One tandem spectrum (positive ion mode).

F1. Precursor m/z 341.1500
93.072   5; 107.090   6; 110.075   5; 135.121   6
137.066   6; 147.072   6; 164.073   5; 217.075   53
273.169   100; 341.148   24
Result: The ion is C17H22N2NaO4+. Another ion of the same compound would help confirm this. Some main peaks are unassigned, so the spectrum may be mixed. Eluted at 250 s.

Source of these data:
Species: Mus musculus
Acquired on: impact
This injection: treatment: Trypanosoma cruzi infection (CL+Luc); health: Chagas disease (infected); extract: 50% methanol; time: day 10 post-infection; latitude and longitude as deposited: 32.84 N, 117.26 W; infection phase: post; method: LC-MS C18 positive ESI, maXis Impact; material: feces
Keywords: Chagas, fecal, Trypanosoma cruzi
